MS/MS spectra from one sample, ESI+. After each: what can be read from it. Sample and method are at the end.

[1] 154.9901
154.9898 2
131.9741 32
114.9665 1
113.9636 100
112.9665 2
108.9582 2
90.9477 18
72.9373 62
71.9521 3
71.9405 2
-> Reads as inorganic or metal-containing ion. Estimated probability 0.80. It comes off at 375 s.

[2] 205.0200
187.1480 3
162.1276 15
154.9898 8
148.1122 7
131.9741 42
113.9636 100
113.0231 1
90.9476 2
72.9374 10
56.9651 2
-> Reads as inorganic or metal-containing ion. Estimated probability 0.80. It comes off at 369 s.

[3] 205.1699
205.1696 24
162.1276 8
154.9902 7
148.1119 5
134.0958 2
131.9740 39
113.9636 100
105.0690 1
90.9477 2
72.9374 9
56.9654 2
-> Tentative composition C13H21N2+. This spectrum alone may not be enough to confirm it. Much of the strong signal is not assigned to this ion. It comes off at 368 s.

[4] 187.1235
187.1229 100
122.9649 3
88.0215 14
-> Ion formula C12H15N2+; adduct and structure open. A better scan would help confirm this. It comes off at 363 s.

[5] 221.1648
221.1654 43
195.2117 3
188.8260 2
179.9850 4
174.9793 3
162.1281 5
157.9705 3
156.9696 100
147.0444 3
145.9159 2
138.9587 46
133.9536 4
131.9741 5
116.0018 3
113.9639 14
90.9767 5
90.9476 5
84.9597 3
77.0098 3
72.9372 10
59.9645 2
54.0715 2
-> Reads as inorganic or metal-containing ion. Estimated probability 0.80. It comes off at 363 s.

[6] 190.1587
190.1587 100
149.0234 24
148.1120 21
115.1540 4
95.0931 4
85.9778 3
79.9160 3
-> Ion formula C13H20N+; adduct and structure open. A better scan would help confirm this. It comes off at 365 s.

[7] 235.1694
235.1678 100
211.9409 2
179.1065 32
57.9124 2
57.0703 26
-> Tentatively 3,5-Ditert-butyl-4-hydroxybenzaldehyde, CC(C)(C)c1cc(C=O)cc(C(C)(C)C)c1O or a related isomer (C15H22O2, [M+H]+). Estimated probability 0.52. It comes off at 377 s.
Peak formulas, by exact mass: 57.0703 = C4H9+; 179.1065 = C11H15O2+; 235.1678 = precursor
Possible structures for C15H22O2 [M+H]+ (probability): 3,5-Ditert-butyl-4-hydroxybenzaldehyde, CC(C)(C)c1cc(C=O)cc(C(C)(C)C)c1O: 0.41; 3,5-Di-tert-butylsalicylaldehyde, CC(C)(C)c1cc(C=O)c(O)c(C(C)(C)C)c1: 0.08; 1-(4-butoxyphenyl)pentan-1-one, CCCCOc1ccc(C(=O)CCCC)cc1: 0.07; none of these: 0.44

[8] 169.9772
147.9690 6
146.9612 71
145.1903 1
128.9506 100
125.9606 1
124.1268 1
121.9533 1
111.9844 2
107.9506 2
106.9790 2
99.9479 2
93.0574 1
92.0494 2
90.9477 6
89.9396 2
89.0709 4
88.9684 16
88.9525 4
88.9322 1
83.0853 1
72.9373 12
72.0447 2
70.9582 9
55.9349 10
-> Reads as inorganic or metal-containing ion. Estimated probability 0.80. It comes off at 373 s.

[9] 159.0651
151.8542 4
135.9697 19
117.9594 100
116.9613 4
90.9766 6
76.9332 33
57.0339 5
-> Reads as inorganic or metal-containing ion. Estimated probability 0.80. It comes off at 374 s.

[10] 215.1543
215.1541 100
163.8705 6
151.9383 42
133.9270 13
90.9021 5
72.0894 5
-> Reads as inorganic or metal-containing ion. A better scan would help confirm this. Estimated probability 0.78. It comes off at 374 s.

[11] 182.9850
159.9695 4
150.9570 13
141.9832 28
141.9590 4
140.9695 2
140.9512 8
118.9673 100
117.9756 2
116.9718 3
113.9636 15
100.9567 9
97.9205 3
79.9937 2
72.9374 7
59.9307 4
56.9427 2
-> Reads as inorganic or metal-containing ion. Estimated probability 0.80. It comes off at 370 s.

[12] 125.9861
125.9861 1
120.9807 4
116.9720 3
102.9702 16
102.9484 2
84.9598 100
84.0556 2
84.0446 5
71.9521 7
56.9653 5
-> Reads as calcium adduct ion (CaC3H4NO2+). Estimated probability 0.65. It comes off at 376 s.

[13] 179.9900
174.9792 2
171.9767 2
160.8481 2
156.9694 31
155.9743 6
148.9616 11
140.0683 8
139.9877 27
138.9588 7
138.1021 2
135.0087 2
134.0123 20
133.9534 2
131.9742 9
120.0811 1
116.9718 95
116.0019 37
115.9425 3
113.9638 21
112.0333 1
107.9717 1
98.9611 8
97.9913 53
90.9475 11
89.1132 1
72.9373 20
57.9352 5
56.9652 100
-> Reads as inorganic or metal-containing ion. Estimated probability 0.80. It comes off at 376 s.

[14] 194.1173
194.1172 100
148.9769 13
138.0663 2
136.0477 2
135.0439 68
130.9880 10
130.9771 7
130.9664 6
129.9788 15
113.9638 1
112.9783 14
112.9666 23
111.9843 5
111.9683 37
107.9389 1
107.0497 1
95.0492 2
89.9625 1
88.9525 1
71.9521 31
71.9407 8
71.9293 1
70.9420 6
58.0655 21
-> C11H16NO2+; most likely C11H16NO2 as [M]+. No structure assigned. It comes off at 369 s.

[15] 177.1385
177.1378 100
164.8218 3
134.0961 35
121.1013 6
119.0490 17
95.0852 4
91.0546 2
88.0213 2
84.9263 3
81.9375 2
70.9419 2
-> C11H17N2+; most likely C11H16N2 as [M+H]+. No structure assigned. Estimated probability 0.85. It comes off at 372 s.
Peak formulas, by exact mass: 91.0546 = C7H7+; 95.0852 = C7H11+; 121.1013 = C9H13+; 134.0961 = C9H12N+; 177.1378 = precursor
Possible structures for C11H16N2 [M+H]+ (probability): 1-(3-Methylphenyl)piperazine, Cc1cccc(N2CCNCC2)c1: 0.19; 1-(4-methylphenyl)piperazine, Cc1ccc(N2CCNCC2)cc1: 0.05; Ortho-Methylphenylpiperazine, Cc1ccccc1N1CCNCC1: 0.03; 1-methyl-3-phenylpiperazine, CN1CCNC(c2ccccc2)C1: 0.03; none of these: 0.70

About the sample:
Sample origin: Rattus
Instrument: Q Exactive
Preparation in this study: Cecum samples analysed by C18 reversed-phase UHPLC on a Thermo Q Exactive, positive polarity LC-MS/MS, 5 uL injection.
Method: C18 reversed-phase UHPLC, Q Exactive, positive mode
Material: cecum
Title: SEED - Rat Cecum
